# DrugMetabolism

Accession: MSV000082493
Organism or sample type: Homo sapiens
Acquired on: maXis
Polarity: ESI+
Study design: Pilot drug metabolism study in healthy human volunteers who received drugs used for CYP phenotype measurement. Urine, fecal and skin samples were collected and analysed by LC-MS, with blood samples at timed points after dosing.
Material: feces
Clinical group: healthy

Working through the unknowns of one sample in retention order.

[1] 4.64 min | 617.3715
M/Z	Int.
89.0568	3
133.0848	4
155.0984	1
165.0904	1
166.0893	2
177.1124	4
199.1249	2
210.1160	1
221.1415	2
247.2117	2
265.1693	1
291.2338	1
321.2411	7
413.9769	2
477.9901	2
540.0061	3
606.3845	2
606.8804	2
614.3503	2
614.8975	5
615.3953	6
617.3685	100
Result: Tentative composition C28H57O14+. This scan alone may not settle the call.

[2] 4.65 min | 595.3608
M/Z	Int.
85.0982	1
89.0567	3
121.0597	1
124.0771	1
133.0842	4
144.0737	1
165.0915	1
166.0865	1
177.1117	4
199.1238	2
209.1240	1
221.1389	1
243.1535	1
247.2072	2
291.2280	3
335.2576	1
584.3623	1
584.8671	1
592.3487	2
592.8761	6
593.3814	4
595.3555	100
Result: No confident match or formula.

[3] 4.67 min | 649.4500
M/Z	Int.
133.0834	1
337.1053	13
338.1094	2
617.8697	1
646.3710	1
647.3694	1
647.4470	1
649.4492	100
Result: Tentative composition C32H66NaO11+. This ion alone may not settle the call.

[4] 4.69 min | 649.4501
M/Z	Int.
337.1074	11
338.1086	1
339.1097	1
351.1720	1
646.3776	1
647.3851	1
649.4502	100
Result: Tentative composition C32H66NaO11+. This ion alone may not settle the call.

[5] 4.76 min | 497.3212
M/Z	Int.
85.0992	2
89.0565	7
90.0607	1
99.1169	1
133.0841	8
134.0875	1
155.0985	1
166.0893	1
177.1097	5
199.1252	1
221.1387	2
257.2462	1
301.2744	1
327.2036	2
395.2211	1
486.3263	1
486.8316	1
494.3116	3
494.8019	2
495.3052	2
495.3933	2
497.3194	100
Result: Small ions: 99.1169 C7H15+, 85.0992 C6H13+.

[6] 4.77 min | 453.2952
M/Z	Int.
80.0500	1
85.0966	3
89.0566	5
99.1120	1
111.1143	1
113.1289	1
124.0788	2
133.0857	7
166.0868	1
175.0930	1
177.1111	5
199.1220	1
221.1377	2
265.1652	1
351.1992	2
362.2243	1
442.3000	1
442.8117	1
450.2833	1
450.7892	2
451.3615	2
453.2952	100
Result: Small ions: 80.0500 C5H6N+.

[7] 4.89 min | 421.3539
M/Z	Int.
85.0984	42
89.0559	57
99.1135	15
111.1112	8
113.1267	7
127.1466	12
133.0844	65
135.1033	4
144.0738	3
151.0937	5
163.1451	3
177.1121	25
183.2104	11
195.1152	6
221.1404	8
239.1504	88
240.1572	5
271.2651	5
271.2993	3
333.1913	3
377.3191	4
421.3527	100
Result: Ion C23H49O6+, likely [M+H]+ of C23H48O6; structure open. This scan alone may not settle the call.
Ranked candidates for C23H48O6 [M+H]+: 2-[2-[2-[2-(2-tridecoxyethoxy)ethoxy]ethoxy]ethoxy]ethanol, CCCCCCCCCCCCCOCCOCCOCCOCCOCCO (32%); CCCCCCCC(CCCCC)OCCOCCOCCOCCOCCO (4%); CCCCCCCCC(CCCC)OCCOCCOCCOCCOCCO (4%); not listed (60%)
Fragment ions: 127.1466 C9H19+; 183.2104 C13H27+; 239.1504 C10H23O6+; 421.3527 C23H49O6+ (precursor)

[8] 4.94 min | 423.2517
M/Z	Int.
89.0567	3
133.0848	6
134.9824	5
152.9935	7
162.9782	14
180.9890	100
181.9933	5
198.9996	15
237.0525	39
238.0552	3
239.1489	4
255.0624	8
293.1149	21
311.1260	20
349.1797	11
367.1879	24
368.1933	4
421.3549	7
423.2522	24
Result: Likely dibutyl 2-dibutoxyphosphorylbutanedioate, CCCCOC(=O)CC(C(=O)OCCCC)P(=O)(OCCCC)OCCCC (C20H39O7P, [M+H]+).
Ranked candidates for C20H39O7P [M+H]+: dibutyl 2-dibutoxyphosphorylbutanedioate, CCCCOC(=O)CC(C(=O)OCCCC)P(=O)(OCCCC)OCCCC (76%); not listed (24%)
Fragment ions: 133.0848 C6H13O3+; 134.9824 C3H4O4P+; 152.9935 C3H6O5P+; 162.9782 C4H4O5P+; 180.9890 C4H6O6P+; 237.0525 C8H14O6P+; 255.0624 C8H16O7P+; 293.1149 C12H22O6P+; 311.1260 C12H24O7P+; 367.1879 C16H32O7P+ (C4H8 lost); 423.2522 C20H40O7P+ (precursor)

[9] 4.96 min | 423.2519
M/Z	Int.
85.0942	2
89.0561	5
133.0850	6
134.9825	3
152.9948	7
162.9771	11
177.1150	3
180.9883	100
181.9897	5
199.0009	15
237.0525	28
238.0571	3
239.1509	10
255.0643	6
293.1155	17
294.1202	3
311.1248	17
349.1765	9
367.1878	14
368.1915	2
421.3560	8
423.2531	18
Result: Likely dibutyl 2-dibutoxyphosphorylbutanedioate, CCCCOC(=O)CC(C(=O)OCCCC)P(=O)(OCCCC)OCCCC (C20H39O7P, [M+H]+).
Ranked candidates for C20H39O7P [M+H]+: dibutyl 2-dibutoxyphosphorylbutanedioate, CCCCOC(=O)CC(C(=O)OCCCC)P(=O)(OCCCC)OCCCC (76%); not listed (24%)
Fragment ions: 133.0850 C6H13O3+; 152.9948 C3H6O5P+; 162.9771 C4H4O5P+; 180.9883 C4H6O6P+; 237.0525 C8H14O6P+; 255.0643 C8H16O7P+; 293.1155 C12H22O6P+; 311.1248 C12H24O7P+; 349.1765 C16H30O6P+ (C4H10O lost); 367.1878 C16H32O7P+ (C4H8 lost); 423.2531 C20H40O7P+ (precursor)

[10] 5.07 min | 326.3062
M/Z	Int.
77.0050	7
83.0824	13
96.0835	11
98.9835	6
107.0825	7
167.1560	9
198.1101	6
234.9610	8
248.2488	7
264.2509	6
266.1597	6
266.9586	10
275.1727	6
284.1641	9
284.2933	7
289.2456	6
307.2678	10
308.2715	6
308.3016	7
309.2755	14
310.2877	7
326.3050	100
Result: Tentative composition C20H40NO2+.

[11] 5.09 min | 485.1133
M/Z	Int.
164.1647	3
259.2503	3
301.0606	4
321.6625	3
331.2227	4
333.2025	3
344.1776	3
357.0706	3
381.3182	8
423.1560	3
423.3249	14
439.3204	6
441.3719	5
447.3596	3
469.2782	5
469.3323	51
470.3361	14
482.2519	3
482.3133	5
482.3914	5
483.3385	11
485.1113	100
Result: Tentative composition C23H21F3N2NaO3S+. This ion alone may not settle the call.

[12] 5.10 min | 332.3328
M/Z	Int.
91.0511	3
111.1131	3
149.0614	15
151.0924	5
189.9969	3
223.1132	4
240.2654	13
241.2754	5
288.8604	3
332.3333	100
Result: Tentative composition C23H42N+.

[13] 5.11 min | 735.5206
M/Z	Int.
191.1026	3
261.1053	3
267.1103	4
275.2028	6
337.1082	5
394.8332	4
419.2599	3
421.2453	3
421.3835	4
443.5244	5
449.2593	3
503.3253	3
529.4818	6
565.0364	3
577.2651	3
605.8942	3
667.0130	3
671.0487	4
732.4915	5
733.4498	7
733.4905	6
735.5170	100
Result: Tentative composition C37H76NaO12+. This ion alone may not settle the call.

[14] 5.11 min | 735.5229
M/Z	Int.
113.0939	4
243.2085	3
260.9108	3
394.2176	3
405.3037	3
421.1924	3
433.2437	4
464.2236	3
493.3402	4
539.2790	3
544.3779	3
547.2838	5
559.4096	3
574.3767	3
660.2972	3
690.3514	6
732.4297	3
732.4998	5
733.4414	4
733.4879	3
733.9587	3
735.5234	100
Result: Tentative composition C37H76NaO12+. This ion alone may not settle the call.

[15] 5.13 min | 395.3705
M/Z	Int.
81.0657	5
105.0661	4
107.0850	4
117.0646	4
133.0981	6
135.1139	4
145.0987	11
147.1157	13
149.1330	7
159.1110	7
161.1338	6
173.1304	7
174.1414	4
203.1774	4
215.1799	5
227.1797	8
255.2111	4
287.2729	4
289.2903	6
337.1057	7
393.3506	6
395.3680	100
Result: Tentative composition C29H47+. This scan alone may not settle the call.

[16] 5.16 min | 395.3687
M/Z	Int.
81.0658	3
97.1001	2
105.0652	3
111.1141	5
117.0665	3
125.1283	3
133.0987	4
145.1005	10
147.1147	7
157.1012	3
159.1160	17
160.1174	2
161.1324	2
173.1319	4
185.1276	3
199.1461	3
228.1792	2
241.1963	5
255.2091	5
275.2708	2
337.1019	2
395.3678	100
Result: Tentative composition C29H47+.
Fragment ions: 97.1001 C7H13+; 145.1005 C11H13+; 147.1147 C11H15+; 157.1012 C12H13+; 159.1160 C12H15+; 161.1324 C12H17+; 173.1319 C13H17+; 199.1461 C15H19+; 241.1963 C18H25+; 255.2091 C19H27+; 275.2708 C20H35+; 395.3678 C29H47+ (precursor)

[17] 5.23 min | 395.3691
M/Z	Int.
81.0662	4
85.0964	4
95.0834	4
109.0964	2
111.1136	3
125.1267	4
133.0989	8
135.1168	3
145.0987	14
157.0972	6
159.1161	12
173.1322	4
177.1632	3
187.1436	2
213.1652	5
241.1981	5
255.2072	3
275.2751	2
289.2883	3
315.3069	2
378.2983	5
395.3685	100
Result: Tentative composition C29H47+.

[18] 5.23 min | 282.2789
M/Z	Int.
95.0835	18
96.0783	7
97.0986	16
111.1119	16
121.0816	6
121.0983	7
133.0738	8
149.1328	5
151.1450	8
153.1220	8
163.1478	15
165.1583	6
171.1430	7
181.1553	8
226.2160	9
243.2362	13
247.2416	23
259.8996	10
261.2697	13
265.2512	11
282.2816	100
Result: Losses from the precursor: NH3 to 265.2512, H2O + NH3 to 247.2416, C4H8 to 226.2160.

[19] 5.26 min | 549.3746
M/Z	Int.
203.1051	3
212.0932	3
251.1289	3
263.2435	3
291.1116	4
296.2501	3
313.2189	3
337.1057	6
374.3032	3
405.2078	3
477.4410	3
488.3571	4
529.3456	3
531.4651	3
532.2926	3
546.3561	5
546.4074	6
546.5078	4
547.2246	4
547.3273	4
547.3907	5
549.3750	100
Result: Tentative composition C32H53O7+. This scan alone may not settle the call.

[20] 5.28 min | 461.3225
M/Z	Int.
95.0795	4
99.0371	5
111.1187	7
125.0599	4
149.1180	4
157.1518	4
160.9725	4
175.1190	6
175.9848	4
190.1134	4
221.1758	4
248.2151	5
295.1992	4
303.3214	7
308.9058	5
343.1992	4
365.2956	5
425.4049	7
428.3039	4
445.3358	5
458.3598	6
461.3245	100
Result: Tentative composition C28H45O5+. This scan alone may not settle the call.

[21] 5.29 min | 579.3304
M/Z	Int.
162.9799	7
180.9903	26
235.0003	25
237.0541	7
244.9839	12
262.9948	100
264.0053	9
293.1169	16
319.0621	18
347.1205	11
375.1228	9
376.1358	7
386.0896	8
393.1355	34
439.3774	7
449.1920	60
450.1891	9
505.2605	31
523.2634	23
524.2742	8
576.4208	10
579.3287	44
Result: Ion C28H52O10P+, likely [M+H]+ of C28H51O10P; structure open. This ion alone may not settle the call.
Fragment ions: 162.9799 C4H4O5P+; 180.9903 C4H6O6P+; 237.0541 C15H9O3+; 244.9839 C8H6O7P+; 293.1169 C19H17O3+; 347.1205 C15H24O7P+; 439.3774 C27H51O4+; 449.1920 C20H34O9P+; 523.2634 C24H44O10P+ (C4H8 lost); 579.3287 C28H52O10P+ (precursor)

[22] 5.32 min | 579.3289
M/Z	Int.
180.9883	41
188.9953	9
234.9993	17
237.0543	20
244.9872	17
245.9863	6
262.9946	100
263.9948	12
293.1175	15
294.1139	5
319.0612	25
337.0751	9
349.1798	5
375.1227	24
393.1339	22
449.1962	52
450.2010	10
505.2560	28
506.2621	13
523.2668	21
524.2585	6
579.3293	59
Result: Tentative composition C28H52O10P+.
Fragment ions: 180.9883 C4H6O6P+; 188.9953 C6H6O5P+; 237.0543 C15H9O3+; 293.1175 C19H17O3+; 449.1962 C20H34O9P+; 505.2560 C24H42O9P+ (C4H10O lost); 523.2668 C24H44O10P+ (C4H8 lost); 579.3293 C28H52O10P+ (precursor)
